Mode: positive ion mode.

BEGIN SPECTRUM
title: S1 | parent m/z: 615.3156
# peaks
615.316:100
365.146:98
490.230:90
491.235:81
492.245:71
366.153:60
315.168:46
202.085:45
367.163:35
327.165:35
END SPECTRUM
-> Tentatively Urobilinogen, CCC1=C(C)C(Cc2[nH]c(Cc3[nH]c(CC4NC(=O)C(C)=C4CC)c(C)c3CCC(=O)O)c(CCC(=O)O)c2C)NC1=O (C33H44N4O6, [M+Na]+). Likely class: Tetrapyrroles and derivatives. Elutes at 249 s.
Structure candidates for C33H44N4O6 [M+Na]+, most likely first: Urobilinogen, CCC1=C(C)C(Cc2[nH]c(Cc3[nH]c(CC4NC(=O)C(C)=C4CC)c(C)c3CCC(=O)O)c(CCC(=O)O)c2C)NC1=O (0.58); CCC1=C(C)C(Cc2[nH]c(Cc3[nH]c(CC4NC(=O)C(CC)=C4C)c(C)c3CCC(=O)O)c(CCC(=O)O)c2C)NC1=O (0.05); not listed (0.37)
Peak formulas, by exact mass: 202.085 C12H12NO2+; 366.153 C22H21N3NaO+; 615.316 C33H44N4NaO6+ (precursor)

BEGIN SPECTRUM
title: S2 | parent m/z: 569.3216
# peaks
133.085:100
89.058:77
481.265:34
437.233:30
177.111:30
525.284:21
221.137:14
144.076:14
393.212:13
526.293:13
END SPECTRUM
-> Low-mass fragments fit 89.058 C4H9O2+. Commonly read as 89.058 (polyethylene glycol unit), though other structures fit. No confident formula. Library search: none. Elutes at 250 s.

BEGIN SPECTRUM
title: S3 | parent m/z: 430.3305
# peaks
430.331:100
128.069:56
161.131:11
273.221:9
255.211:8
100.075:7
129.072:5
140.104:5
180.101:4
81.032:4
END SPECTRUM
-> Likely formula C27H43NO3 ([M+H]+, ion C27H44NO3+). Likely class: Steroids and steroid derivatives. Elutes at 252 s.
Peak formulas, by exact mass: 81.032 C5H5O+; 100.075 C5H10NO+; 128.069 C6H10NO2+; 140.104 C8H14NO+; 161.131 C12H17+; 180.101 C10H14NO2+; 273.221 C19H29O+; 430.331 C27H44NO3+ (precursor)

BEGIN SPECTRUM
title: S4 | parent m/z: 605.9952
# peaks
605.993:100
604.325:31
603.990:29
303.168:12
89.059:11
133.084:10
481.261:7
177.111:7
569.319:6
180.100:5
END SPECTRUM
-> Low-mass fragments fit 89.059 C4H9O2+. Commonly read as 89.059 (polyethylene glycol unit), though other structures fit. No confident formula. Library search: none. Elutes at 252 s.

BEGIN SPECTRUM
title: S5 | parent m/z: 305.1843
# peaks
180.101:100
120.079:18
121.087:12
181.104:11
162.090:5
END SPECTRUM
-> Formula candidates: C17H25N2O3+ (score 0.69, explains 83%). If right, neutral C17H24N2O3, [M+H]+. Under C17H25N2O3+: fragment formulas: 180.101 C10H14NO2+, 162.090 C10H12NO+, 120.079 C8H10N+. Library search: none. Elutes at 252 s.

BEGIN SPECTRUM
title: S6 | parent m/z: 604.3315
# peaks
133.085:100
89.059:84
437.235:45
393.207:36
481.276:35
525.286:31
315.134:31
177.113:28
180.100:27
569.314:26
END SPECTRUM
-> Best ion formula, uncertain: C29H50NO12+. Elutes at 253 s.
Peak formulas, by exact mass: 89.059 C4H9O2+; 133.085 C6H13O3+; 180.100 C10H14NO2+; 315.134 C22H19O2+; 393.207 C18H33O9+; 437.235 C20H37O10+; 481.276 C26H41O8+; 525.286 C24H45O12+ (loss of C5H5N)

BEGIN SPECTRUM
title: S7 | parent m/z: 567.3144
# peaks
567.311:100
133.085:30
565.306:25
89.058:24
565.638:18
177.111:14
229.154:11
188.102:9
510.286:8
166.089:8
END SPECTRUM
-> Best ion formula, uncertain: C25H52NaO10S+. This spectrum alone may not be enough to confirm it. Elutes at 256 s.
Structure candidates for C25H52O10S [M+Na]+, most likely first: CCCCCCCCCCCCCOCCOCCOCCOCCOCCOCCOS(=O)(=O)O (0.28); not listed (0.72)
Peak formulas, by exact mass: 89.058 C4H9O2+; 133.085 C6H13O3+; 177.111 C8H17O4+; 567.311 C25H52NaO10S+ (precursor)

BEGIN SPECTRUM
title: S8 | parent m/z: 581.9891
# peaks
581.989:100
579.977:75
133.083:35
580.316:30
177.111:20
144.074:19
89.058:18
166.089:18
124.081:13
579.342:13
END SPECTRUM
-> Low-mass fragments fit 144.074 C5H10N3O2+, 89.058 C4H9O2+. Commonly read as 89.058 (polyethylene glycol unit), though other structures fit. No confident formula. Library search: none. Elutes at 258 s.

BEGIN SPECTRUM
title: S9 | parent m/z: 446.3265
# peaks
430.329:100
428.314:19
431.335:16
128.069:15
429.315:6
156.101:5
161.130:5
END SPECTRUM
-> Composition C27H44NO4+; not identified further. Elutes at 261 s.

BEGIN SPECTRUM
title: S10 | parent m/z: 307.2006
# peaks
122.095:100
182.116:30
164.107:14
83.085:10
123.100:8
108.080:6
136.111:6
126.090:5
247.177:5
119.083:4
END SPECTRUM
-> Best ion formula, uncertain: C17H27N2O3+. Elutes at 262 s.
Peak formulas, by exact mass: 83.085 C6H11+; 108.080 C7H10N+; 122.095 C8H12N+; 126.090 C7H12NO+; 136.111 C9H14N+; 164.107 C10H14NO+; 182.116 C10H16NO2+; 247.177 C15H23N2O+ (loss of C2H4O2)

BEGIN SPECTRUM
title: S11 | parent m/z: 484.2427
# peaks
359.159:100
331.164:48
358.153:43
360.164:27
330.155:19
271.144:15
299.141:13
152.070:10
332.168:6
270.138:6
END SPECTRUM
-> Best ion formula, uncertain: C26H34N3O6+. Likely class: Tetrapyrroles and derivatives. This scan alone may not settle the call. Elutes at 264 s.
Peak formulas, by exact mass: 152.070 C8H10NO2+

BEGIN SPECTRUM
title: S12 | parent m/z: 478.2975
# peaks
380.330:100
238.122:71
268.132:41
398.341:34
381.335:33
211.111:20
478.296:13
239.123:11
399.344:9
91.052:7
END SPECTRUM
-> Losses from the precursor: SO3 to 398.341. Formula candidates: C27H44NO4S+ (score 0.52, explains 84%). Under C27H44NO4S+: assigned ions: 398.341 C27H44NO+, 380.330 C27H42N+, 268.132 C14H22NO2S+, 91.052 C7H7+. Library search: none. Elutes at 266 s.

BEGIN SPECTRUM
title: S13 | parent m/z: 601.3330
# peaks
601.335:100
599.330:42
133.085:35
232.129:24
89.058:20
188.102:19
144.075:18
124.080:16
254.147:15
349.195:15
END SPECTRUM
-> Best ion formula, uncertain: C33H46N4NaO5+. Another ion of the same compound would help confirm this. Elutes at 266 s.
Peak formulas, by exact mass: 144.075 C5H10N3O2+; 601.335 C33H46N4NaO5+ (precursor)

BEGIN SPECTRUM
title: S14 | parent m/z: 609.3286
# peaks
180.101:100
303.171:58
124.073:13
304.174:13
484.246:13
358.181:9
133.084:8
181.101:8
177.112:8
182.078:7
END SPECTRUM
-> Best ion formula, uncertain: C33H45N4O7+. Elutes at 267 s.
Structure candidates for C33H44N4O7 [M+H]+, most likely first: CCC1=C(C)C(Cc2[nH]c(Cc3[nH]c(CC4NC(=O)C(C)=C4CCO)c(C)c3CCC(=O)O)c(CCC(=O)O)c2C)NC1=O (0.19); not listed (0.81)
Peak formulas, by exact mass: 124.073 C7H10NO+; 180.101 C10H14NO2+; 181.101 C14H13+; 303.171 C22H23O+; 358.181 C17H28NO7+; 484.246 C31H34NO4+

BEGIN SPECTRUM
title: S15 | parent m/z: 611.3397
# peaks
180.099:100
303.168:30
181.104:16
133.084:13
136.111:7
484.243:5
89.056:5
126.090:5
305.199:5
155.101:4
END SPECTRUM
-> Likely formula C33H46N4O7 ([M+H]+, ion C33H47N4O7+). Likely class: Tetrapyrroles and derivatives. Elutes at 270 s.
Peak formulas, by exact mass: 126.090 C7H12NO+; 136.111 C9H14N+; 305.199 C21H25N2+

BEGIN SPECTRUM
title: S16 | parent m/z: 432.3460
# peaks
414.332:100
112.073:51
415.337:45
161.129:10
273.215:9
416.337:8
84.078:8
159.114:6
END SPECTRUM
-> [M+H]+ of C27H45NO3; a weak lead is CC1CNC2C(C)C3C(CC4C5CCC6CC(O)CCC6(C)C5CCC43C)OC2(O)C1 or something close to it. Elutes at 270 s.
Structure candidates for C27H45NO3 [M+H]+, most likely first: CC1CNC2C(C)C3C(CC4C5CCC6CC(O)CCC6(C)C5CCC43C)OC2(O)C1 (0.35); CC1CNC2(CC1O)OC1CC3C4CCC5CC(O)CCC5(C)C4CCC3(C)C1C2C (0.06); Peimine, CC1CCC2N(C1)CC1C3CC4C(CC(O)C5CC(O)CCC54C)C3CCC1C2(C)O (0.03); not listed (0.56)
Peak formulas, by exact mass: 112.073 C6H10NO+; 159.114 C12H15+; 161.129 C12H17+; 414.332 C27H44NO2+ (loss of H2O)

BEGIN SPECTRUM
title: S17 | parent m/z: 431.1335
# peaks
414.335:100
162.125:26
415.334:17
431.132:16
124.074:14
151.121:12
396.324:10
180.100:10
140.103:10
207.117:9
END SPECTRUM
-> Composition C20H25ClN2NaO5+; not identified further. Another ion of the same compound would help confirm this. Some main peaks are unassigned, so the spectrum may be mixed. Elutes at 273 s.

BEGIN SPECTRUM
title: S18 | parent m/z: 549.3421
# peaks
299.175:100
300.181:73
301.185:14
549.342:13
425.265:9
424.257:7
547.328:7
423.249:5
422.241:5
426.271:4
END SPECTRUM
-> Likely formula C32H44N4O4 ([M+H]+, ion C32H45N4O4+). Likely class: Tetrapyrroles and derivatives. This scan alone may not settle the call. Elutes at 274 s.
Peak formulas, by exact mass: 423.249 C27H35O4+; 425.265 C27H37O4+; 549.342 C32H45N4O4+ (precursor)

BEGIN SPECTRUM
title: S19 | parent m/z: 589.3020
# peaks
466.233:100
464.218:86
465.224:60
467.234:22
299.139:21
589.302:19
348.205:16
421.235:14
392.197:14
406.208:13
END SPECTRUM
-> Likely formula C33H40N4O6 ([M+H]+, ion C33H41N4O6+). Likely class: Tetrapyrroles and derivatives. Elutes at 277 s.
Structure candidates for C33H40N4O6 [M+H]+, most likely first: CC=C1C(=CC2=NC(=Cc3[nH]c(CC4NC(=O)C(CC)=C4C)c(C)c3CCC(=O)O)C(CCC(=O)O)=C2C)NC(=O)C1C (in silico) (0.13); not listed (0.87)
Peak formulas, by exact mass: 299.139 C22H19O+; 348.205 C22H26N3O+; 406.208 C24H28N3O3+; 465.224 C28H33O6+; 589.302 C33H41N4O6+ (precursor)

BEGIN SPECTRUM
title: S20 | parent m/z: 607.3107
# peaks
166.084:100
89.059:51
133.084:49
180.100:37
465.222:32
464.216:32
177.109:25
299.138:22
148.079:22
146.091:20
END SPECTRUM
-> Likely formula C33H42N4O7 ([M+H]+, ion C33H43N4O7+). Likely class: Tetrapyrroles and derivatives. This scan alone may not settle the call. Elutes at 282 s.
Peak formulas, by exact mass: 146.091 C5H12N3O2+; 166.084 C9H12NO2+; 180.100 C10H14NO2+; 465.222 C28H33O6+

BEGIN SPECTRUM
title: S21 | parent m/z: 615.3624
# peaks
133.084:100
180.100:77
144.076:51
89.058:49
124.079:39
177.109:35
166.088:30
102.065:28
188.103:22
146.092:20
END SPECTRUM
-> Low-mass fragments fit 89.058 C4H9O2+. Commonly read as 89.058 (polyethylene glycol unit), though other structures fit. No confident formula. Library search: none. Elutes at 282 s.

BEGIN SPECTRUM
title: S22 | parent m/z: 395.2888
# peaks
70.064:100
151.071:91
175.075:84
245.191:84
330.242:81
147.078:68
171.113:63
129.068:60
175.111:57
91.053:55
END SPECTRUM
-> Best ion formula, uncertain: C22H39N2O4+. This scan alone may not settle the call. Elutes at 284 s.
Peak formulas, by exact mass: 70.064 C4H8N+; 91.053 C7H7+; 129.068 C10H9+; 147.078 C10H11O+; 151.071 C4H11N2O4+; 171.113 C13H15+; 175.075 C11H11O2+; 175.111 C12H15O+; 330.242 C21H32NO2+ (loss of CH7NO2)

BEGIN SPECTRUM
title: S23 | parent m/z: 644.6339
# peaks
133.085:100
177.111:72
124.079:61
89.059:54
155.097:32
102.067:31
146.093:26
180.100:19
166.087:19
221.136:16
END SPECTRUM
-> Low-mass fragments fit 89.059 C4H9O2+. Commonly read as 89.059 (polyethylene glycol unit), though other structures fit. No confident formula. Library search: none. Elutes at 285 s.

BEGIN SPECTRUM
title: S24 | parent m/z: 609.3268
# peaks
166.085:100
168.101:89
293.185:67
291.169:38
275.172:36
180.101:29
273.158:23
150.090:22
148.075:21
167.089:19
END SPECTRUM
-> Likely formula C33H44N4O7 ([M+H]+, ion C33H45N4O7+). Likely class: Tetrapyrroles and derivatives. Elutes at 288 s.
Structure candidates for C33H44N4O7 [M+H]+, most likely first: CCC1=C(C)C(Cc2[nH]c(Cc3[nH]c(CC4NC(=O)C(C)=C4CCO)c(C)c3CCC(=O)O)c(CCC(=O)O)c2C)NC1=O (0.10); not listed (0.90)
Peak formulas, by exact mass: 148.075 C9H10NO+; 150.090 C9H12NO+; 166.085 C9H12NO2+; 168.101 C9H14NO2+; 180.101 C10H14NO2+; 275.172 C16H23N2O2+

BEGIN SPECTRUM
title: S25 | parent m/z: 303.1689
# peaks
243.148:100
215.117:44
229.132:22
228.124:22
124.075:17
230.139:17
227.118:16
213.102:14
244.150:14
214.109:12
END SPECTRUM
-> [M+H]+ of C17H22N2O3; a weak lead is CCC1=C(C)C(=O)NC1=Cc1[nH]c(C)c(CCC(=O)O)c1C or something close to it. Likely class: Tetrapyrroles and derivatives. Elutes at 288 s.
Structure candidates for C17H22N2O3 [M+H]+, most likely first: CCC1=C(C)C(=O)NC1=Cc1[nH]c(C)c(CCC(=O)O)c1C (0.10); CCC1=C(CC)C(=Cc2[nH]cc(CCC(=O)O)c2C)NC1=O (0.04); CCC1=C(C)C(=O)NC1=Cc1cc(C)c(CCCC(=O)O)[nH]1 (0.03); not listed (0.83)
Peak formulas, by exact mass: 124.075 C7H10NO+; 213.102 C13H13N2O+ (loss of C4H10O2); 215.117 C13H15N2O+ (loss of C4H8O2); 229.132 C14H17N2O+ (loss of C3H6O2); 243.148 C15H19N2O+ (loss of C2H4O2)

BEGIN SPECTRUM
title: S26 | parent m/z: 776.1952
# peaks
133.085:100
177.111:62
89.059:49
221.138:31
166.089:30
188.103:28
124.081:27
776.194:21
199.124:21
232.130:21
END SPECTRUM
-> Low-mass fragments fit 89.059 C4H9O2+. Commonly read as 89.059 (polyethylene glycol unit), though other structures fit. No confident formula. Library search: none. Elutes at 291 s.

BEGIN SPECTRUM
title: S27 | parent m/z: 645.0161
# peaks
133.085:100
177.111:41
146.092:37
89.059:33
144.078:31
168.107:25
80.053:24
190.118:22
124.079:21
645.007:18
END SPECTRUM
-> Low-mass fragments fit 89.059 C4H9O2+. Commonly read as 89.059 (polyethylene glycol unit), though other structures fit. No confident formula. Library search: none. Elutes at 304 s.

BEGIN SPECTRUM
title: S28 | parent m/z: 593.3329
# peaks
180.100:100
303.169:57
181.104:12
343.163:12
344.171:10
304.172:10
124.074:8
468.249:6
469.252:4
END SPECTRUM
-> Tentatively Urobilinogen, CCC1=C(C)C(Cc2[nH]c(Cc3[nH]c(CC4NC(=O)C(C)=C4CC)c(C)c3CCC(=O)O)c(CCC(=O)O)c2C)NC1=O (C33H44N4O6, [M+H]+). Likely class: Tetrapyrroles and derivatives. Elutes at 318 s.
Structure candidates for C33H44N4O6 [M+H]+, most likely first: Urobilinogen, CCC1=C(C)C(Cc2[nH]c(Cc3[nH]c(CC4NC(=O)C(C)=C4CC)c(C)c3CCC(=O)O)c(CCC(=O)O)c2C)NC1=O (0.65); CCC1=C(C)C(Cc2[nH]c(Cc3[nH]c(CC4NC(=O)C(CC)=C4C)c(C)c3CCC(=O)O)c(CCC(=O)O)c2C)NC1=O (0.06); not listed (0.29)
Peak formulas, by exact mass: 124.074 C7H10NO+; 180.100 C10H14NO2+; 344.171 C22H22N3O+; 469.252 C28H37O6+

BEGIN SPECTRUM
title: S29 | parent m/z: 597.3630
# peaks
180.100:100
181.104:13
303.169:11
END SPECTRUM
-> Tentatively Stercobilinogen, CCC1C(=O)NC(Cc2[nH]c(Cc3[nH]c(CC4NC(=O)C(C)C4CC)c(C)c3CCC(=O)O)c(CCC(=O)O)c2C)C1C (C33H48N4O6, [M+H]+). Likely class: Tetrapyrroles and derivatives. Elutes at 325 s.
Structure candidates for C33H48N4O6 [M+H]+, most likely first: Stercobilinogen, CCC1C(=O)NC(Cc2[nH]c(Cc3[nH]c(CC4NC(=O)C(C)C4CC)c(C)c3CCC(=O)O)c(CCC(=O)O)c2C)C1C (0.70); not listed (0.30)
Peak formulas, by exact mass: 180.100 C10H14NO2+

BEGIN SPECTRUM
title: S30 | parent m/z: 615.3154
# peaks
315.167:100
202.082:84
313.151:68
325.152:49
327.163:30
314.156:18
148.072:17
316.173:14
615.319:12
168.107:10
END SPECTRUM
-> Tentatively Urobilinogen, CCC1=C(C)C(Cc2[nH]c(Cc3[nH]c(CC4NC(=O)C(C)=C4CC)c(C)c3CCC(=O)O)c(CCC(=O)O)c2C)NC1=O (C33H44N4O6, [M+Na]+). Elutes at 326 s.
Structure candidates for C33H44N4O6 [M+Na]+, most likely first: Urobilinogen, CCC1=C(C)C(Cc2[nH]c(Cc3[nH]c(CC4NC(=O)C(C)=C4CC)c(C)c3CCC(=O)O)c(CCC(=O)O)c2C)NC1=O (0.54); CCC1=C(C)C(Cc2[nH]c(Cc3[nH]c(CC4NC(=O)C(CC)=C4C)c(C)c3CCC(=O)O)c(CCC(=O)O)c2C)NC1=O (0.16); not listed (0.30)

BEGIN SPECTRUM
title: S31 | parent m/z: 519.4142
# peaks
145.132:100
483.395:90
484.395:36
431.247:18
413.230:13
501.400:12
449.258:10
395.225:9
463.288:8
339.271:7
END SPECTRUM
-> Likely formula C31H54N2O4 ([M+H]+, ion C31H55N2O4+). Elutes at 334 s.
Structure candidates for C31H54N2O4 [M+H]+, most likely first: CC(=O)NCCCCCNC(=O)CCC(C)C1CCC2C3CCC4CC(O)CCC4(C)C3CC(O)C12C (in silico) (0.19); not listed (0.81)
Peak formulas, by exact mass: 145.132 C7H17N2O+; 483.395 C31H51N2O2+ (loss of 2 H2O); 501.400 C31H53N2O3+ (loss of H2O)

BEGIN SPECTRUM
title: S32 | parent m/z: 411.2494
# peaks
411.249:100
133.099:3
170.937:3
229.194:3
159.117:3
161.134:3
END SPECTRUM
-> Best ion formula, uncertain: C24H36NaO4+. This scan alone may not settle the call. Elutes at 343 s.
Structure candidates for C24H36O4 [M+Na]+, most likely first: Bolandiol dipropionate, CCC(=O)OC1C=C2CCC3C(CCC4(C)C(OC(=O)CC)CCC34)C2CC1 (0.22); CC(=O)OC1CCC2(C)C(=CC(C)C3C2CCC2(C)C(OC(C)=O)CCC32)C1 (0.05); not listed (0.73)
Peak formulas, by exact mass: 159.117 C12H15+; 229.194 C17H25+; 411.249 C24H36NaO4+ (precursor)

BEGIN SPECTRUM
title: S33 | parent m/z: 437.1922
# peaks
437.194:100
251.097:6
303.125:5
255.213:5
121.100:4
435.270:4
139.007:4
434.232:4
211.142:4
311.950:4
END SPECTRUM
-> Best ion formula, uncertain: C24H30NaO6+. This scan alone may not settle the call. Elutes at 346 s.

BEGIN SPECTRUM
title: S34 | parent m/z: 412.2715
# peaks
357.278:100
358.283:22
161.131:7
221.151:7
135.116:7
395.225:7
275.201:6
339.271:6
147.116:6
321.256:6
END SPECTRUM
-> Low-mass fragments fit 147.116 C11H15+, 135.116 C10H15+. No confident formula. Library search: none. Elutes at 360 s.

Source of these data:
Organism or sample type: Homo sapiens
Instrument: maXis
Preparation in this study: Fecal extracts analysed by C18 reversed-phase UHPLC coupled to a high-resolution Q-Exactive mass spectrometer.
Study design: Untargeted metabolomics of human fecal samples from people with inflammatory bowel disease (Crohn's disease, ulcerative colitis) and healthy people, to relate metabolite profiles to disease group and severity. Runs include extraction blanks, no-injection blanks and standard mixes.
Clinical group: Crohn's disease
Material: feces
Dataset: IBD Severity Part 2 Human Samples
Tags: Human, IBD, Fecal, Serum
